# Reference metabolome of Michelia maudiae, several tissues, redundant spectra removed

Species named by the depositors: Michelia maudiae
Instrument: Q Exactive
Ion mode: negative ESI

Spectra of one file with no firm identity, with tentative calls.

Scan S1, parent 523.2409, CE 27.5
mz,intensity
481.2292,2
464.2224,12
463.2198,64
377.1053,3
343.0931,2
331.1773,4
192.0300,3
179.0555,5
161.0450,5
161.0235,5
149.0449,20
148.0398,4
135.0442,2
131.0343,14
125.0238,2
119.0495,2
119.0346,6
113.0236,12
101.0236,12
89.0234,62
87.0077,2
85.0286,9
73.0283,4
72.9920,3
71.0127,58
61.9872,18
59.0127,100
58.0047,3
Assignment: Mass differences fit C2H4O2 to 463.2198. Candidate ion formulas, none certain: C24H35N4O9- (score 0.12, explains 86%).

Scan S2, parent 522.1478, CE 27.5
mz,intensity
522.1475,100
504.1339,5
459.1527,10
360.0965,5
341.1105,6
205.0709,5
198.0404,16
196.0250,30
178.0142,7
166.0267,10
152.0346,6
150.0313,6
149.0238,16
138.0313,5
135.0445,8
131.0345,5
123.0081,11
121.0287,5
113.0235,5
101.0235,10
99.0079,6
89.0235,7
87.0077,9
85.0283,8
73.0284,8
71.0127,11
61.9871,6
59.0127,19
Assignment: Mass differences fit C6H10O5 to 360.0965. Fragments with one fitting formula: 150.0313 C6H4N3O2-, 138.0313 C5H4N3O2-.

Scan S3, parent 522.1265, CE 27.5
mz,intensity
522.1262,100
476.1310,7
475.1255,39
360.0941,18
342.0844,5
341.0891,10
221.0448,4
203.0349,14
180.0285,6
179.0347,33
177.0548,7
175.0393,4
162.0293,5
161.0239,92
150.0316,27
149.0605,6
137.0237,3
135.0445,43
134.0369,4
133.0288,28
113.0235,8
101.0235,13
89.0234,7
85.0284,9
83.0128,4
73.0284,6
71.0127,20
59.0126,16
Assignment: Candidate ion formulas, none certain: C15H30N3O13P2- (score 0.17, explains 97%).

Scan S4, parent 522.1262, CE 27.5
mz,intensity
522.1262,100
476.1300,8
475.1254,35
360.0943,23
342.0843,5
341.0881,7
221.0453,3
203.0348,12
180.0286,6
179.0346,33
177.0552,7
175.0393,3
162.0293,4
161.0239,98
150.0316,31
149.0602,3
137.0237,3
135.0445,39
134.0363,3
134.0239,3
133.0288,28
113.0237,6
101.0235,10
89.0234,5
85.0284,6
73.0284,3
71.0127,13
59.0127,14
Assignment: Candidate ion formulas, none certain: C15H30N3O13P2- (score 0.42, explains 94%).

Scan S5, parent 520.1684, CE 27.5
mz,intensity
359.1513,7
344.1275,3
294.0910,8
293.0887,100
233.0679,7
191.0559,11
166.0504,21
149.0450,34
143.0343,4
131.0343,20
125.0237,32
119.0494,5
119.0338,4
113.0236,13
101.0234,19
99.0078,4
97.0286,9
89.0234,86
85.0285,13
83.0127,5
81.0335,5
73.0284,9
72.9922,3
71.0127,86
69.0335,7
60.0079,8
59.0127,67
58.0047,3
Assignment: Unknown.

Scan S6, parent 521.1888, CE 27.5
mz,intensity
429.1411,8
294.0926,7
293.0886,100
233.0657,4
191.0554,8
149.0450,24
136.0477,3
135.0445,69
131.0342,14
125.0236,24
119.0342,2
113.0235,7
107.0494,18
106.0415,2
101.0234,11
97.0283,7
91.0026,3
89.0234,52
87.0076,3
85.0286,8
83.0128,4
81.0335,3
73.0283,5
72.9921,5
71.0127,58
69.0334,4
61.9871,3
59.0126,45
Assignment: Candidate ion formulas, none certain: C23H29N4O10- (score 0.13, explains 92%).

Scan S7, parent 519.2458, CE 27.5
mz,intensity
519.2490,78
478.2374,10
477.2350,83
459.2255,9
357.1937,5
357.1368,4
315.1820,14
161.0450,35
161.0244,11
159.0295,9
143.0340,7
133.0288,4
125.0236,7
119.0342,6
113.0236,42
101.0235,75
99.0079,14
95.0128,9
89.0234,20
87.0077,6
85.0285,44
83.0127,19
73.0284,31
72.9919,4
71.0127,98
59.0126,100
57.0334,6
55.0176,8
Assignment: Mass differences fit C2H2O to 477.2350. Candidate ion formulas, none certain: C25H35N4O8- (score 0.14, explains 94%).

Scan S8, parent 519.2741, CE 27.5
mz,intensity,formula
519.2736,17,C25H44O9P- (precursor)
171.0059,5,C3H8O6P-
153.9987,2,
152.9953,100,C3H6O5P-
150.9798,2,
96.9686,6,
78.9579,52,
Assignment: Ion C25H44O9P-, likely [M-H]- of C25H45O9P; structure open.

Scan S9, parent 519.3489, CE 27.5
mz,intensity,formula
519.3491,100,C34H47O4- (precursor)
383.2236,1,C24H31O4-
366.2166,1,
365.2128,11,C24H29O3-
339.2342,1,C23H31O2-
339.1987,1,
337.2194,1,
311.2004,1,
307.1354,1,C20H19O3-
281.1545,1,C19H21O2-
185.0600,1,
158.0367,1,
152.9950,1,
132.0571,1,
125.0238,1,C6H5O3-
Assignment: Best ion formula, uncertain: C34H47O4-.

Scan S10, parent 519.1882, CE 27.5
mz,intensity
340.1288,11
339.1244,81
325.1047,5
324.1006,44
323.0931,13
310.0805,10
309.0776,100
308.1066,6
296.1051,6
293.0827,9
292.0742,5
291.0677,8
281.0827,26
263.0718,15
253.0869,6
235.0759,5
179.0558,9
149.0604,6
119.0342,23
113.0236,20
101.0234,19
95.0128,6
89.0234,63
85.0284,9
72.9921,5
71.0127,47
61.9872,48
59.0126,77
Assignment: Mass differences fit C6H12O6 to 339.1244. Candidate ion formulas, none certain: C27H27N4O7- (score 0.16, explains 93%).

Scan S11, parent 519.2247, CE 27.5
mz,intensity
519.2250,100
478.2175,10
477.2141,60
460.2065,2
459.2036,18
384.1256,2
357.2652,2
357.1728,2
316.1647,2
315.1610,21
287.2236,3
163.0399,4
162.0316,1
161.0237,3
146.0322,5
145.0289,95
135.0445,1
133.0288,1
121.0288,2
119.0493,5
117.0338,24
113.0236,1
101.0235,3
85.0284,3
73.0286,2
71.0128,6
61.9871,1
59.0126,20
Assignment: Mass differences fit C2H2O to 477.2141, C2H4O2 to 459.2036. Candidate ion formulas, none certain: C28H31N4O6- (score 0.17, explains 89%).

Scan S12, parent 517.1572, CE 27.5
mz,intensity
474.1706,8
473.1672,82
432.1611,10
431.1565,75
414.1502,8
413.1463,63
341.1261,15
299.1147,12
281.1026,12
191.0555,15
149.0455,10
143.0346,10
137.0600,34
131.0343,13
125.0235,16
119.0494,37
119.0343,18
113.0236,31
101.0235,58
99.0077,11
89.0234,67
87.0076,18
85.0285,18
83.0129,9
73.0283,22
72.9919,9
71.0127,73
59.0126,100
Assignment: Mass differences fit CO2 to 473.1672, C3H2O3 to 431.1565, C6H8O6 to 341.1261. Candidate ion formulas, none certain: C23H25N4O10- (score 0.13, explains 100%).

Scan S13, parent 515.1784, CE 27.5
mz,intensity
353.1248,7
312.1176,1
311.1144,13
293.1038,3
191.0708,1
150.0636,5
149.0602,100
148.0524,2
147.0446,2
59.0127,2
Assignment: Candidate ion formulas, none certain: C24H27N4O9- (score 0.20, explains 92%).

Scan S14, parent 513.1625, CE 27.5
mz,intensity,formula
470.1749,4,
469.1725,23,C22H29O11- (loss of CO2)
428.1657,2,
427.1619,10,C20H27O10- (loss of C3H2O3)
337.1297,3,
206.0822,1,
163.0396,9,C9H7O3-
161.0447,4,
161.0239,2,
145.0653,5,C10H9O-
134.0685,6,
133.0652,100,C9H9O-
133.0290,1,
125.0237,2,
119.0494,10,
113.0236,5,C5H5O3-
101.0236,5,C4H5O3-
99.0078,4,
96.9591,2,
89.0235,3,
85.0285,3,
83.0129,1,
73.0284,4,
71.0127,9,
61.9871,3,
59.0127,11,
Assignment: Best ion formula, uncertain: C23H29O13-.
